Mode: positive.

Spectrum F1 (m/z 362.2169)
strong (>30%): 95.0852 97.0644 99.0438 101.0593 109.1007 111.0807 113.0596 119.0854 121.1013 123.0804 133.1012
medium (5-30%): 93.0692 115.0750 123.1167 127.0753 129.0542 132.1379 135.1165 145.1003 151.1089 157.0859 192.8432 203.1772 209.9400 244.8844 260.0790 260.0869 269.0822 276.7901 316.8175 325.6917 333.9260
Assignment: Best ion formula, uncertain: C17H32NO7+. Estimated probability 0.52. tR 408 s.
Peaks: 93.0692 C7H9+ | 95.0852 C7H11+ | 97.0644 C6H9O+ | 99.0438 C5H7O2+ | 101.0593 C5H9O2+ | 109.1007 C8H13+ | 111.0807 C7H11O+ | 113.0596 C6H9O2+ | 115.0750 C6H11O2+ | 119.0854 C9H11+ | 121.1013 C9H13+ | 123.0804 C8H11O+ | 123.1167 C9H15+ | 127.0753 C7H11O2+ | 129.0542 C6H9O3+ | 132.1379 C7H18NO+ | 133.1012 C10H13+ | 135.1165 C10H15+ | 145.1003 C11H13+ | 157.0859 C8H13O3+
Ranked candidates: 9% COCC(CC1OC2C(OCOC2N(C)C=O)C(OC)C1(C)C)OC as [M+H]+ | 8% Monic acid A, CC(=CC(=O)O)CC1OCC(CC2OC2C(C)C(C)O)C(O)C1O as [M+NH4]+ | 8% CC(=CC(=O)O)C(O)C1OCC(CC=CC(C)C(C)O)C(O)C1O as [M+NH4]+ | 75% not listed

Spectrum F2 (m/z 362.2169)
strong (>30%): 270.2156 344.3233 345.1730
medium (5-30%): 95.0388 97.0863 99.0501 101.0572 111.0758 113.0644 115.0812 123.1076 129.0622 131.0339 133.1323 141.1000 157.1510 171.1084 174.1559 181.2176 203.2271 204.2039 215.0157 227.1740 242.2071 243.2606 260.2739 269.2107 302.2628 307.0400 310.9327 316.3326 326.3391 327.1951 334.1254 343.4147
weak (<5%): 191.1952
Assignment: Ion formula C17H32NO7+; adduct and structure open. A better scan would help confirm this. Much of the strong signal is not assigned to this ion. tR 408 s.

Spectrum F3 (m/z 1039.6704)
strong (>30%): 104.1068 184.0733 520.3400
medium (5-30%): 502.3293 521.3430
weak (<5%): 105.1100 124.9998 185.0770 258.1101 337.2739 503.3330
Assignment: Best ion formula, uncertain: C52H101N2O14P2+. Class: Glycerophospholipids. Estimated probability 0.84. tR 412 s.
Peaks: 104.1068 C5H14NO+ | 184.0733 C5H15NO4P+

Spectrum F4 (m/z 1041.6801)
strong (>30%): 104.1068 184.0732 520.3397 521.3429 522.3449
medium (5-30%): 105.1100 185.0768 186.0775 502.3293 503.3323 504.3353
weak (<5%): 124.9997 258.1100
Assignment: Best ion formula, uncertain: C52H101N2O14P2+. The selected precursor is its M+2 isotope peak. Estimated probability 0.61. tR 414 s.

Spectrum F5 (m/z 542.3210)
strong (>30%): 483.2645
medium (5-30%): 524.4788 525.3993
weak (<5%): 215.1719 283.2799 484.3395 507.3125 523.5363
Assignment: Ion formula C26H50NNaO7P+; adduct and structure open. A better scan would help confirm this. Much of the strong signal is not assigned to this ion. tR 424 s.

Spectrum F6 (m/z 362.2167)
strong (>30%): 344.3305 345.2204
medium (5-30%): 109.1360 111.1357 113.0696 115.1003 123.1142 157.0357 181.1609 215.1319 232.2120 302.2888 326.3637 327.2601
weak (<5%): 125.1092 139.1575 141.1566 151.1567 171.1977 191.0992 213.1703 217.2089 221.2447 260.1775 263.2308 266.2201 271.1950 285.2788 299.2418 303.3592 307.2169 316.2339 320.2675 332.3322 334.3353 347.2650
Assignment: Ion formula C17H32NO7+; adduct and structure open. A better scan would help confirm this. tR 424 s.

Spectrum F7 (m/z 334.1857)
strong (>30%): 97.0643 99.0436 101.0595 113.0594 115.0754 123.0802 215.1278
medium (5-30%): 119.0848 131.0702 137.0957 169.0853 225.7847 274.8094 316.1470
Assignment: Ion C15H28NO7+, likely [M+NH4]+ of C15H24O7; structure open. A better scan would help confirm this. Estimated probability 0.75. tR 425 s.
Peaks: 97.0643 C6H9O+ | 99.0436 C5H7O2+ | 101.0595 C5H9O2+ | 113.0594 C6H9O2+ | 115.0754 C6H11O2+ | 119.0848 C9H11+ | 123.0802 C8H11O+ | 131.0702 C6H11O3+ | 137.0957 C9H13O+ (loss of C6H15NO6) | 169.0853 C9H13O3+ (loss of C6H15NO4) | 215.1278 C11H19O4+ (loss of C4H9NO3)

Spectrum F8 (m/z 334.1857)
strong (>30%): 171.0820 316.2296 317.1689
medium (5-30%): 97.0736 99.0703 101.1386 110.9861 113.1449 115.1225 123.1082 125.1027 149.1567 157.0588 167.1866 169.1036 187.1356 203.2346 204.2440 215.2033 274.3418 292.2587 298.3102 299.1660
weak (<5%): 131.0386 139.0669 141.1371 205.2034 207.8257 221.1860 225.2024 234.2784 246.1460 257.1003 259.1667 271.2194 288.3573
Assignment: Best ion formula, uncertain: C15H28NO7+. A better scan would help confirm this. tR 426 s.

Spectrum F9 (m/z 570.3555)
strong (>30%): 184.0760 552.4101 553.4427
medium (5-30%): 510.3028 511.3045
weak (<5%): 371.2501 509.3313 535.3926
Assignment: Ion formula C30H53NO7P+; adduct and structure open. A better scan would help confirm this. Much of the strong signal is not assigned to this ion. tR 427 s.

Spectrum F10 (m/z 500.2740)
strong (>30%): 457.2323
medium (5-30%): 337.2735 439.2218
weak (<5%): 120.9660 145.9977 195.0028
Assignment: A weak lead: LPE 18:2, C23H44NO7P, [M+Na]+. Estimated probability 0.53. tR 427 s.
Peaks: 337.2735 C21H37O3+ (loss of C2H7NNaO4P) | 439.2218 C21H37NaO6P+ (loss of C2H7NO) | 457.2323 C21H39NaO7P+ (loss of C2H5N)

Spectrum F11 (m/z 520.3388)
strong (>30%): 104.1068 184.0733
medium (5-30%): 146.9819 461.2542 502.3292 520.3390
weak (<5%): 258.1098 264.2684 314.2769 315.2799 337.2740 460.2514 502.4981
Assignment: Ion C26H51NO7P+, likely [M+H]+ of C26H50NO7P; structure open. Class: Glycerophospholipids. Estimated probability 0.95. tR 433 s.
Peaks: 104.1068 C5H14NO+ | 184.0733 C5H15NO4P+ | 502.3292 C26H49NO6P+ (loss of H2O) | 520.3390 C26H51NO7P+ (precursor)

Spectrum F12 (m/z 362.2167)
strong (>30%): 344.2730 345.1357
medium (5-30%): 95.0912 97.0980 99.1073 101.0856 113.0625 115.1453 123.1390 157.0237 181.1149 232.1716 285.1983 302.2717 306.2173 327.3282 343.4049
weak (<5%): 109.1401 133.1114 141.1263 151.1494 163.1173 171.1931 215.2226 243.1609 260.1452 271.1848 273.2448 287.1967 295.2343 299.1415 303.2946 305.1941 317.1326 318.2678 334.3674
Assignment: Ion formula C17H32NO7+; adduct and structure open. A better scan would help confirm this. tR 435 s.

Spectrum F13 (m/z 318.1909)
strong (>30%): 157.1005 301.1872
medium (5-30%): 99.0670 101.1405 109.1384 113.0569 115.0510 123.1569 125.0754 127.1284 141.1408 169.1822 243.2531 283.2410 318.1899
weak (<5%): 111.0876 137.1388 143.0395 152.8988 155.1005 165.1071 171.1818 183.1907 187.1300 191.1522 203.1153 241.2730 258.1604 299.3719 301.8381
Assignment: Ion formula C15H28NO6+; adduct and structure open. A better scan would help confirm this. Estimated probability 0.97. tR 436 s.
Peaks: 157.1005 C12H13+ (loss of C3H15NO6) | 318.1899 C15H28NO6+ (precursor)

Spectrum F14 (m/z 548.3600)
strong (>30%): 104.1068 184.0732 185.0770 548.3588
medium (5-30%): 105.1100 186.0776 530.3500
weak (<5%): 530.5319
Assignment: A weak lead: LPC 20:3, C28H52NO7P, [M+H]+. The selected precursor is its M+2 isotope peak. Estimated probability 0.56. tR 438 s.

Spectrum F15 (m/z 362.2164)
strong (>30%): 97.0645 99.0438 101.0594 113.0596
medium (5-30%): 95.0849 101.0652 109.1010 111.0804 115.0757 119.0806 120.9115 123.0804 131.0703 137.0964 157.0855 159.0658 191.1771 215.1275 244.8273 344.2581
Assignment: Ion C17H32NO7+, likely [M+NH4]+ of C17H28O7; structure open. Estimated probability 0.79. tR 443 s.
Peaks: 95.0849 C7H11+ | 97.0645 C6H9O+ | 99.0438 C5H7O2+ | 101.0594 C5H9O2+ | 109.1010 C8H13+ | 111.0804 C7H11O+ | 113.0596 C6H9O2+ | 115.0757 C6H11O2+ | 123.0804 C8H11O+ | 131.0703 C6H11O3+ | 137.0964 C9H13O+ | 157.0855 C8H13O3+ | 159.0658 C7H11O4+ | 215.1275 C11H19O4+ (loss of C6H13NO3)

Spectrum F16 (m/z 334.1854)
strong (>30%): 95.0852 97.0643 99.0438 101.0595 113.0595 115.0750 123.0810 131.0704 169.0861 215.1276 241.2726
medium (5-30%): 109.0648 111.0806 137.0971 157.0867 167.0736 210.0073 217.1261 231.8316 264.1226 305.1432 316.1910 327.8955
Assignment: Ion formula C15H28NO7+; adduct and structure open. A better scan would help confirm this. Estimated probability 0.95. tR 444 s.
Peaks: 95.0852 C7H11+ | 97.0643 C6H9O+ | 99.0438 C5H7O2+ | 101.0595 C5H9O2+ | 109.0648 C7H9O+ | 111.0806 C7H11O+ | 113.0595 C6H9O2+ | 115.0750 C6H11O2+ | 123.0810 C8H11O+ | 131.0704 C6H11O3+ | 157.0867 C8H13O3+ (loss of C7H15NO4) | 167.0736 C12H9N+• | 169.0861 C9H13O3+ (loss of C6H15NO4) | 215.1276 C11H19O4+ (loss of C4H9NO3) | 264.1226 C14H18NO4+ (loss of CH10O3)

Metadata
MS platform: LTQ Velos ETD
Study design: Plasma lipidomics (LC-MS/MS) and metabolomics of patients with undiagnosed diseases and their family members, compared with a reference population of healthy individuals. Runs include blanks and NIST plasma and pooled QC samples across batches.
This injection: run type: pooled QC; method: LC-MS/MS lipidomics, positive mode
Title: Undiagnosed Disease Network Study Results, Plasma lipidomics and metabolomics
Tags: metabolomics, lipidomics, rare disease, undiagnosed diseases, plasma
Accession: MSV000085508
